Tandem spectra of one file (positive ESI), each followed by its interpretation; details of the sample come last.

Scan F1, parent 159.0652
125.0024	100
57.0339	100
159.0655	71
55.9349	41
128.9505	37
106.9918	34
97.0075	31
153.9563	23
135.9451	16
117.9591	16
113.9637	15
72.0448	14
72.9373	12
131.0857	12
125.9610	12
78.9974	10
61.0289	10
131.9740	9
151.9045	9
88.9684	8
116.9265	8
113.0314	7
Best ion formula, uncertain: C7H11O4+. This scan alone may not settle the call. RT = 189 s

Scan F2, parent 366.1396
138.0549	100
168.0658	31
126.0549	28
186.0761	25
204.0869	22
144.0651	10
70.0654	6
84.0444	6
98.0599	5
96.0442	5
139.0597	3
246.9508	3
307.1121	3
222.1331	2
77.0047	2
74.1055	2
Assigned ions: 168.0658 C8H10NO3+, 138.0549 C7H8NO2+, 126.0549 C6H8NO2+. Tentatively Gal.beta.1-4GlcNAc, CC(=O)NC1C(O)OC(CO)C(OC2OC(CO)C(O)C(O)C2O)C1O or a related isomer (C14H25NO11, [M+H-H2O]+). RT = 195 s.
Possible structures for C14H25NO11 [M+H-H2O]+ (probability): Gal.beta.1-4GlcNAc, CC(=O)NC1C(O)OC(CO)C(OC2OC(CO)C(O)C(O)C2O)C1O, p=65%; Glycan Lacto-N-biose, CC(=O)NC1C(O)OC(CO)C(O)C1OC1OC(CO)C(O)C(O)C1O, p=6%; none of these, p=29%

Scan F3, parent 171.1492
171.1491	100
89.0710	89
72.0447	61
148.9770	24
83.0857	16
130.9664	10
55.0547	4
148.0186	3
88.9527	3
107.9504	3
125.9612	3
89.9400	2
Fragment formulas: 89.0710 C3H9N2O+, 72.0447 C3H6NO+. C9H19N2O+; most likely C9H18N2O as [M+H]+. No structure assigned. RT = 209 s.
Possible structures for C9H18N2O [M+H]+ (probability): 3-Cyclohexyl-1,1-dimethylurea, CN(C)C(=O)NC1CCCCC1, p=14%; none of these, p=86%

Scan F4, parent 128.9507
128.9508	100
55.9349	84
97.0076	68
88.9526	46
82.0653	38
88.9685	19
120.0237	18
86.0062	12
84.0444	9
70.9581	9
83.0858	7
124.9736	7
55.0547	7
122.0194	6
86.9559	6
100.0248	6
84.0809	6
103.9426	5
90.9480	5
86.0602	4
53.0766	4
Likely inorganic or metal-containing ion. RT = 221 s

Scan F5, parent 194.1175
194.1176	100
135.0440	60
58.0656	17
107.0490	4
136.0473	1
Main product ions: 135.0440 C8H7O2+, 107.0490 C7H7O+, 58.0656 C3H8N+. Tentatively (4-carboxyphenyl)methyl-trimethylazanium, C[N+](C)(C)Cc1ccc(C(=O)O)cc1 (C11H16NO2, [M]+). RT = 192 s.
Possible structures for C11H16NO2 [M]+ (probability): (4-carboxyphenyl)methyl-trimethylazanium, C[N+](C)(C)Cc1ccc(C(=O)O)cc1, p=58%; (3-carboxyphenyl)methyl-trimethylazanium, C[N+](C)(C)Cc1cccc(C(=O)O)c1, p=6%; none of these, p=36%

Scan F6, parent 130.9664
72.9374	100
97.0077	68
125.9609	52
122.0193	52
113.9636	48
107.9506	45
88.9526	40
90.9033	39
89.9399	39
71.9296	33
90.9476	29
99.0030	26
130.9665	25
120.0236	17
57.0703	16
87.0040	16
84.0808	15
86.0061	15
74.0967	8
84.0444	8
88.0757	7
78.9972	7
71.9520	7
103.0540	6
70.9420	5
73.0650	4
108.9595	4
Likely iron adduct ion: FeC2H5NO2+. RT = 213 s

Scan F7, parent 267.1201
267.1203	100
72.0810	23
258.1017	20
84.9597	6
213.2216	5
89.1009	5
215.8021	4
Composition C12H20NaO5+; not identified further. This ion alone may not settle the call. RT = 199 s

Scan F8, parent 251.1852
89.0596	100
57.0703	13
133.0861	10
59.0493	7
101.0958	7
Assigned ions: 133.0861 C6H13O3+, 89.0596 C4H9O2+, 59.0493 C3H7O+, 57.0703 C4H9+. [M+H]+ of C12H26O5, probably Tetraethyleneglycol monobutyl ether, CCCCOCCOCCOCCOCCO. RT = 209 s.
Possible structures for C12H26O5 [M+H]+ (probability): Tetraethyleneglycol monobutyl ether, CCCCOCCOCCOCCOCCO, p=81%; none of these, p=19%

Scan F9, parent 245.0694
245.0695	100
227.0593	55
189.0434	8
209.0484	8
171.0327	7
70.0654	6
Likely metal adduct ion. RT = 195 s

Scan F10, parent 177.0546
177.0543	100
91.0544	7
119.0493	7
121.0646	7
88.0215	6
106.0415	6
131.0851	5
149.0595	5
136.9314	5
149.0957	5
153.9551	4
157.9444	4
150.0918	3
Peaks explained: 149.0595 C9H9O2+, 121.0646 C8H9O+, 119.0493 C8H7O+, 91.0544 C7H7+. C10H9O3+; most likely C10H8O3 as [M+H]+. No structure assigned. RT = 194 s

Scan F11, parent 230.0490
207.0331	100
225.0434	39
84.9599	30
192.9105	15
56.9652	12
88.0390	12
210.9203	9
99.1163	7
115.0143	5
Likely siloxane background ion. RT = 220 s

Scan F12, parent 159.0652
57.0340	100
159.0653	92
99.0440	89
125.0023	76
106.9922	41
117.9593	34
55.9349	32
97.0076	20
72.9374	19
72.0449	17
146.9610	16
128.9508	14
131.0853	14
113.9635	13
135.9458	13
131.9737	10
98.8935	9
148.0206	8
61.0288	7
Peaks explained: 99.0440 C5H7O2+, 61.0288 C2H5O2+, 57.0340 C3H5O+. Best ion formula, uncertain: C7H11O4+. RT = 219 s

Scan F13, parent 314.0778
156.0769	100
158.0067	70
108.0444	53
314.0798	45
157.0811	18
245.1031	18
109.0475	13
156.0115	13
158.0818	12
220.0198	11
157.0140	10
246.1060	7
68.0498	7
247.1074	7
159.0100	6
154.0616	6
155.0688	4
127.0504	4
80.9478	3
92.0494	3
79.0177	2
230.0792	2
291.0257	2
By mass alone: 156.0769 C6H10N3O2+, 108.0444 C6H6NO+, 68.0498 C4H6N+. RT = 218 s

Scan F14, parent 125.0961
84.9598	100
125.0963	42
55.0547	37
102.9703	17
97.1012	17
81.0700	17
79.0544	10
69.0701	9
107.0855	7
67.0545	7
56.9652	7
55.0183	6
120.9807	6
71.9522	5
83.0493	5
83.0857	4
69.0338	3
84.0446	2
Assigned ions: 97.1012 C7H13+, 81.0700 C6H9+, 55.0547 C4H7+. C8H13O+; most likely C8H12O as [M+H]+. No structure assigned. RT = 194 s

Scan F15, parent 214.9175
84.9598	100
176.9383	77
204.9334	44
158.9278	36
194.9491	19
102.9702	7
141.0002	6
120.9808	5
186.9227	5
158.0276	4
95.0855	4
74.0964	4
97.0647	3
Likely inorganic or metal-containing ion. RT = 205 s

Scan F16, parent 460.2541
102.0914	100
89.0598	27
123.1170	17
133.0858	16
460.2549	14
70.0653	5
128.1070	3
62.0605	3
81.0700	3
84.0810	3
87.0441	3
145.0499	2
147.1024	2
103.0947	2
Formula candidates: C22H38NO9+ 0.85. If C22H38NO9+: main product ions: 133.0858 C6H13O3+, 123.1170 C9H15+, 89.0598 C4H9O2+. RT = 184 s

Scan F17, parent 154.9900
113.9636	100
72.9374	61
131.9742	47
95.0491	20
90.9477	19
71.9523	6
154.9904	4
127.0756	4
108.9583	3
Likely inorganic or metal-containing ion. RT = 216 s

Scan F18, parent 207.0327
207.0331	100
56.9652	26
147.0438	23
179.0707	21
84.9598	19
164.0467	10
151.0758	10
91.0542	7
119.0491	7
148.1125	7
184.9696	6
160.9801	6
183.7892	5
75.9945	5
Likely calcium adduct ion: CaC9H11O3+. RT = 219 s

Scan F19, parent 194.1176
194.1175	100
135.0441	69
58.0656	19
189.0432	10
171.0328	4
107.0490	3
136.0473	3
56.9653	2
Fragments: 135.0441 C8H7O2+, 107.0490 C7H7O+, 58.0656 C3H8N+. Tentatively (4-carboxyphenyl)methyl-trimethylazanium, C[N+](C)(C)Cc1ccc(C(=O)O)cc1 (C11H16NO2, [M]+). RT = 222 s.
Possible structures for C11H16NO2 [M]+ (probability): (4-carboxyphenyl)methyl-trimethylazanium, C[N+](C)(C)Cc1ccc(C(=O)O)cc1, p=56%; (3-carboxyphenyl)methyl-trimethylazanium, C[N+](C)(C)Cc1cccc(C(=O)O)c1, p=6%; none of these, p=38%

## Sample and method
Organism or sample type: Homo sapiens
MS platform: Q Exactive
Preparation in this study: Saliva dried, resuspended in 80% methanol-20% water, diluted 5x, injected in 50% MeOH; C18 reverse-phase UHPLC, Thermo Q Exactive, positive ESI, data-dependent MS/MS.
Time: 12:00 h
Material: saliva
Extract: 80% methanol
Study: SEED - Saliva Dataset
Tags: saliva, human, SEED
